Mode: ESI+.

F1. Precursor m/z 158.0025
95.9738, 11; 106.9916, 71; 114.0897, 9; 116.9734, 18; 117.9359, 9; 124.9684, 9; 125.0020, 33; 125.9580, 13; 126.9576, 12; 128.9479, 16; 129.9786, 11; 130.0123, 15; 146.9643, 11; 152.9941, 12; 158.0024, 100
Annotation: Reads as inorganic or metal-containing ion. A better scan would help confirm this. Estimated probability 0.77. Retention time: 100 s.

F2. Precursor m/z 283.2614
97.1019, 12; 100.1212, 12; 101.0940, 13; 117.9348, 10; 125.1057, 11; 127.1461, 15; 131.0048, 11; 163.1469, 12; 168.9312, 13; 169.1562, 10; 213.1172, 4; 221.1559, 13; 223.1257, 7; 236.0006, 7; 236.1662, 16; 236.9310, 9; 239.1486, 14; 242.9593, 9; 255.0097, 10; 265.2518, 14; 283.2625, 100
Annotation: Ion formula probably C18H35O2+. A better scan would help confirm this. Much of the strong signal is not assigned to this ion. Retention time: 102 s.

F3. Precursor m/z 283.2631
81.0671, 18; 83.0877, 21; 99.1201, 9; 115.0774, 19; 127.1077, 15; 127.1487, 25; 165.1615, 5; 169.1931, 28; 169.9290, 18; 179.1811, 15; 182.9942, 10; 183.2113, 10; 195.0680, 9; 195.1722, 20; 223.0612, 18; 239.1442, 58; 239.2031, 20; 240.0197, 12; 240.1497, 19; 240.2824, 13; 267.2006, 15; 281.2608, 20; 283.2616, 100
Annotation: Ion formula probably C18H35O2+. Much of the strong signal is not assigned to this ion. Retention time: 103 s.

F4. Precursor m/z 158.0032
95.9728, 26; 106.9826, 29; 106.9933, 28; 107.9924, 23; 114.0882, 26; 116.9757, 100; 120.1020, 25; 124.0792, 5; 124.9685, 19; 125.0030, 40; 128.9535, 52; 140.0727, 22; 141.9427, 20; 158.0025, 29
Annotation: Reads as inorganic or metal-containing ion. A better scan would help confirm this. Estimated probability 0.61. Retention time: 112 s.

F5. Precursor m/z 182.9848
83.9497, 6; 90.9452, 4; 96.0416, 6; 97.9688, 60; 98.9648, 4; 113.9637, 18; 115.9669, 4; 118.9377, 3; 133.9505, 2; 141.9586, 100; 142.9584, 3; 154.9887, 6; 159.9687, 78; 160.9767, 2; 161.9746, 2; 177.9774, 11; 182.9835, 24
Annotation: Reads as inorganic or metal-containing ion. Estimated probability 0.80. Retention time: 113 s.

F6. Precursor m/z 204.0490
91.0543, 3; 103.0785, 4; 104.0618, 24 [C8H8+•]; 105.9327, 2; 111.0261, 2; 124.0765, 2; 128.9543, 3; 155.0154, 1; 158.0013, 3; 161.0929, 3; 174.1096, 8; 174.9958, 3; 181.9582, 3; 184.9698, 3; 185.9800, 3; 186.9552, 5; 187.0220, 73 [C8H8FO2S+ (NH3 lost)]; 188.0224, 3; 188.1171, 3; 189.0215, 2; 198.0144, 2; 200.9701, 2; 204.0479, 100 [C8H11FNO2S+ (precursor)]
Annotation: Ion formula C8H11FNO2S+; adduct and structure open. Likely class: Benzene and substituted derivatives. A better scan would help confirm this. Estimated probability 0.97. Retention time: 113 s.

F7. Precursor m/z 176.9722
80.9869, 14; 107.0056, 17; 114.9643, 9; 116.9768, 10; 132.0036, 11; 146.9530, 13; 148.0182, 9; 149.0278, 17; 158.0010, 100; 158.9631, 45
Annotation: Ion formula probably CH7O6P2+. Retention time: 114 s.

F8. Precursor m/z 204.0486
104.0617, 13 [C8H8+•]; 135.9489, 1; 174.1119, 4; 175.1256, 1; 186.0003, 1; 186.1104, 3; 186.9556, 5; 187.0222, 56 [C8H8FO2S+ (NH3 lost)]; 187.0790, 1; 188.0278, 3; 204.0481, 100 [C8H11FNO2S+ (precursor)]
Annotation: Ion formula C8H11FNO2S+; adduct and structure open. Likely class: Benzene and substituted derivatives. A better scan would help confirm this. Estimated probability 0.93. Retention time: 115 s.

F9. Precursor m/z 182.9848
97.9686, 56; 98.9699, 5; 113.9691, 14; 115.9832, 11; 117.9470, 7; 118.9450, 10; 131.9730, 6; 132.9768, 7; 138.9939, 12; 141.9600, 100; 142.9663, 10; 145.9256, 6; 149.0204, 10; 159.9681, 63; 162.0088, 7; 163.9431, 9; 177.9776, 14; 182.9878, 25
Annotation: Reads as inorganic or metal-containing ion. Estimated probability 0.80. Retention time: 115 s.

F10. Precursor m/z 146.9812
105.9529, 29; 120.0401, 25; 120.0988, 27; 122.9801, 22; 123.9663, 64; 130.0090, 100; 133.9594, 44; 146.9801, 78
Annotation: Reads as inorganic or metal-containing ion. Estimated probability 0.80. Retention time: 115 s.

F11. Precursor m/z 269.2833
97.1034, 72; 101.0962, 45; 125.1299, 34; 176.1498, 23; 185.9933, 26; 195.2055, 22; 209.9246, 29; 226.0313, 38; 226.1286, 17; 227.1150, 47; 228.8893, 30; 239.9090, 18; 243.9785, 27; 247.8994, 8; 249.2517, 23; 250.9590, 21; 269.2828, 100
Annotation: Ion formula probably C18H37O+. Much of the strong signal is not assigned to this ion. Retention time: 115 s.

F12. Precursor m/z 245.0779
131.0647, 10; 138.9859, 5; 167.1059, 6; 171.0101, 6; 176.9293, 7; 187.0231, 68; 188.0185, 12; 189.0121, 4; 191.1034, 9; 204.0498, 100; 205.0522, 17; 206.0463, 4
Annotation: Ranked ion formulas (unconfirmed): C9H13N2O6+ (score 0.16, explains 47%). Retention time: 117 s.

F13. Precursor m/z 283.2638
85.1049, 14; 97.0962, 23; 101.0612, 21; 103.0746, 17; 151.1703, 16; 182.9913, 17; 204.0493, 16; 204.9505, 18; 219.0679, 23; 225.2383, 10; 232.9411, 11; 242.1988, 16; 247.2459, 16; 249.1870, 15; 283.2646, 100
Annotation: C18H35O2+; most likely C18H34O2 as [M+H]+. No structure assigned. Much of the strong signal is not assigned to this ion. Retention time: 121 s.

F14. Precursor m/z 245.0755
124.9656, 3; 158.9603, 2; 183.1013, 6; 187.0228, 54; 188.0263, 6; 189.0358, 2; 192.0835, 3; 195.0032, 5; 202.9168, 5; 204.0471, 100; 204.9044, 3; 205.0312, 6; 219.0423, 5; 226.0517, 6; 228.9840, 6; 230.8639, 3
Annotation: Ion formula probably C10H14FN2O2S+. Another ion of the same compound would help confirm this. Retention time: 121 s.

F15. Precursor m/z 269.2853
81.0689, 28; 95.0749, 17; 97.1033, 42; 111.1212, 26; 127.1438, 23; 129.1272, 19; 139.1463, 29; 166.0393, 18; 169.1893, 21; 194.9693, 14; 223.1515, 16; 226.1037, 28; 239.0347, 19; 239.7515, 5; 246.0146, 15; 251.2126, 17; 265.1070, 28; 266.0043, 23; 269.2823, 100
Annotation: Ion formula probably C18H37O+. Much of the strong signal is not assigned to this ion. Retention time: 127 s.

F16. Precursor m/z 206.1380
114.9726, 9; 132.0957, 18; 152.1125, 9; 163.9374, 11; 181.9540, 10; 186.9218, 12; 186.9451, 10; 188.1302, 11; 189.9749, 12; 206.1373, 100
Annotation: Ion formula probably C9H20NO4+. A better scan would help confirm this. Retention time: 128 s.

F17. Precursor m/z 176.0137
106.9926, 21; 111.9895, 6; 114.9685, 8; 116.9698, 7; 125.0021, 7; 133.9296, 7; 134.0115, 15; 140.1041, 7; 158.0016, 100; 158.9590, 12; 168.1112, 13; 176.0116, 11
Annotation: Probably not a sample metabolite as such: iron adduct ion, FeC5H12O3+. A better scan would help confirm this. Estimated probability 0.70. Retention time: 130 s.

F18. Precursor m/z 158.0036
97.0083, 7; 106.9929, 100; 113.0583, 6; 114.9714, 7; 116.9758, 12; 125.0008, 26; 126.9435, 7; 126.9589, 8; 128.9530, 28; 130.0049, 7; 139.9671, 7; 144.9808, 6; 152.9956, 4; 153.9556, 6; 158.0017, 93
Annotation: Reads as inorganic or metal-containing ion. A better scan would help confirm this. Estimated probability 0.75. Retention time: 133 s.

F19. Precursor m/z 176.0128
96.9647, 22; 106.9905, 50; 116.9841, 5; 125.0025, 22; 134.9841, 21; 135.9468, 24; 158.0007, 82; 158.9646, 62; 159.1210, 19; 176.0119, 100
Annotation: Probably not a sample metabolite as such: iron adduct ion, FeC5H12O3+. A better scan would help confirm this. Estimated probability 0.72. Retention time: 133 s.

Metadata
Species: Homo sapiens
Instrument: maXis
Study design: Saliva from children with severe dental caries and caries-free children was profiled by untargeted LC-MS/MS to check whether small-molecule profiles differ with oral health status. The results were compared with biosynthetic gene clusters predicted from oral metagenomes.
Extract: methanol-water (4:1)
Clinical group: severe dental caries
Method: C18 reverse phase, ESI positive, maXis
Dentition stage: Mixed
Material: saliva
Data set: Children Saliva
